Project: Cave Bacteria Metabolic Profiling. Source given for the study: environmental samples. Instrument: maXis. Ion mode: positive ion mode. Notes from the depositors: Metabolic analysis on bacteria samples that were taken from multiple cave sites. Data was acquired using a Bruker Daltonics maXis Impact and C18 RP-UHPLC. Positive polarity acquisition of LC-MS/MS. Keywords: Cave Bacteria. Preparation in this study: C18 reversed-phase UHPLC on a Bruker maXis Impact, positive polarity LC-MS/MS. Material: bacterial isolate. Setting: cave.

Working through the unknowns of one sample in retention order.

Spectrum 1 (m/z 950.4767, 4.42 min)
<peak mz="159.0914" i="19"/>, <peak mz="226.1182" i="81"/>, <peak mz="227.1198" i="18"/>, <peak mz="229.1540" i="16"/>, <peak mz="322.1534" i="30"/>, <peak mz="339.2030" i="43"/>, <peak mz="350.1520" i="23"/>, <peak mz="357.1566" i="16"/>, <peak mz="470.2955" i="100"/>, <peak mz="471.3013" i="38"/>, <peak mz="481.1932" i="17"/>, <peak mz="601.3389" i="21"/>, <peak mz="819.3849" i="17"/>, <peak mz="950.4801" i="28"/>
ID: Unassigned.

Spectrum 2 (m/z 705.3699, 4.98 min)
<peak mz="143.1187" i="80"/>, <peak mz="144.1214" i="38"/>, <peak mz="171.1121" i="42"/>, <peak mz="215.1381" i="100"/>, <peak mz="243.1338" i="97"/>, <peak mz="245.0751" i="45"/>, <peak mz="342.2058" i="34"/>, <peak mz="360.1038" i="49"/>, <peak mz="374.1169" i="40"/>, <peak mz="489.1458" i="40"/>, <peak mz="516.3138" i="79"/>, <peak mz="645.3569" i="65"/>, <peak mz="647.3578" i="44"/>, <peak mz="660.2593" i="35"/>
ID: Unassigned.

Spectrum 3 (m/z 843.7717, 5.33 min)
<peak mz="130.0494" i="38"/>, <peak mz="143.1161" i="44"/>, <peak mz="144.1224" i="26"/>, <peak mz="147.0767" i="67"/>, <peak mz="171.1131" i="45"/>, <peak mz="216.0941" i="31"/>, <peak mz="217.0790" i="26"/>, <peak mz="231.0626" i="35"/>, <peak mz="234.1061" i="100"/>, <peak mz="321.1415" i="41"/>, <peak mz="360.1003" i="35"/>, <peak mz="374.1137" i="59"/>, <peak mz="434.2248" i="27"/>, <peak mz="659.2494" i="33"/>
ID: Small ions: 144.1224 C5H14N5+.

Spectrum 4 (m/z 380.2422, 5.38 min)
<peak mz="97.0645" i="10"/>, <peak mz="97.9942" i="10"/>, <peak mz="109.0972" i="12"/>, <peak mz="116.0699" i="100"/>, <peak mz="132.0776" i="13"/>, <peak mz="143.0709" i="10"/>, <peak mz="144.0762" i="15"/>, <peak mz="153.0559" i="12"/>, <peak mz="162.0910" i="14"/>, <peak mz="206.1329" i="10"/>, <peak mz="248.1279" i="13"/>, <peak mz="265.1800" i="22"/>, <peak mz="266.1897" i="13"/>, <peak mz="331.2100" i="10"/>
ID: Assigned ions: 265.1800 C16H25O3+, 162.0910 C10H12NO+, 116.0699 C5H10NO2+. Best ion formula, uncertain: C21H34NO5+. Estimated probability 0.62.

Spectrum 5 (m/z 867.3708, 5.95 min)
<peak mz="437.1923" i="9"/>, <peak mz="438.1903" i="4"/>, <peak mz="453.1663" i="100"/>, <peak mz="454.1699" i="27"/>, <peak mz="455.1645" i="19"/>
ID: Best ion formula, uncertain: C46H52N8NaO8+. This ion alone may not settle the call. Estimated probability 0.54.

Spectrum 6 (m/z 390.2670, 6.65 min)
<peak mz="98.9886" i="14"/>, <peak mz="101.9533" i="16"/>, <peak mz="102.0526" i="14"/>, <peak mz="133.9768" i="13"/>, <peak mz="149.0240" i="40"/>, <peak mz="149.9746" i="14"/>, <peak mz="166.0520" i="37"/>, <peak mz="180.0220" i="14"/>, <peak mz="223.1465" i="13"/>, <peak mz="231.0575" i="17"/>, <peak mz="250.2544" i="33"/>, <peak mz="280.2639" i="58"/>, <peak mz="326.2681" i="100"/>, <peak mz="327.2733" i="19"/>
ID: Peaks explained: 326.2681 C19H36NO3+, 280.2639 C18H34NO+, 166.0520 C5H12NO3S+. Best ion formula, uncertain: C20H40NO4S+.

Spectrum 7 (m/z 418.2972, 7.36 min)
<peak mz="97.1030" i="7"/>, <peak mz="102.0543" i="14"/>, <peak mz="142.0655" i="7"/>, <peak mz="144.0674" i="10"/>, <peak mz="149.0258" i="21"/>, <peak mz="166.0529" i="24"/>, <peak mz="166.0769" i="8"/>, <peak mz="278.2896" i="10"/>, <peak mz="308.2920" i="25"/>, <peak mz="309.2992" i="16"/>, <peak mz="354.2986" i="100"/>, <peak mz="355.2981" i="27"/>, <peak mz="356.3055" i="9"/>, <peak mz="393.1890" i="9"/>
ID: Peaks explained: 354.2986 C21H40NO3+, 308.2920 C20H38NO+, 166.0529 C5H12NO3S+, 149.0258 C5H9O3S+. C22H44NO4S+; most likely C22H43NO4S as [M+H]+. No structure assigned. Class: Carboxylic acids and derivatives. Estimated probability 0.73.
Candidates for C22H43NO4S [M+H]+, with the chance of each: 2-(heptadecanoylamino)-4-methylsulfinylbutanoic acid, CCCCCCCCCCCCCCCCC(=O)NC(CCS(C)=O)C(=O)O (in silico) 0.09 | something else 0.91

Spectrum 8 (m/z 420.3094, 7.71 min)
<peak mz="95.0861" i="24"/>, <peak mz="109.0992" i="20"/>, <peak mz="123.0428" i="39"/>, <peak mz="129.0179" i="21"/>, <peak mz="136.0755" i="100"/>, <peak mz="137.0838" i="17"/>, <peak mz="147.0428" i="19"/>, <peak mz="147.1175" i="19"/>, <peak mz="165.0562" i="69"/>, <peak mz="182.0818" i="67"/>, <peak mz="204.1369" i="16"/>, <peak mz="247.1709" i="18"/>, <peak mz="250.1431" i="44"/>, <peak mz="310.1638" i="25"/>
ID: Fragments: 250.1431 C14H20NO3+, 182.0818 C9H12NO3+, 136.0755 C8H10NO+, 129.0179 C5H5O4+, 123.0428 C7H7O2+, 95.0861 C7H11+. [M+H]+ of C25H41NO4; a weak lead is Tyr-C16:0, CCCCCCCCCCCCCCCC(=O)NC(Cc1ccc(O)cc1)C(=O)O or something close to it. Class: Carboxylic acids and derivatives. Estimated probability 0.68.
Candidates for C25H41NO4 [M+H]+, with the chance of each: Tyr-C16:0, CCCCCCCCCCCCCCCC(=O)NC(Cc1ccc(O)cc1)C(=O)O 0.68 | something else 0.32
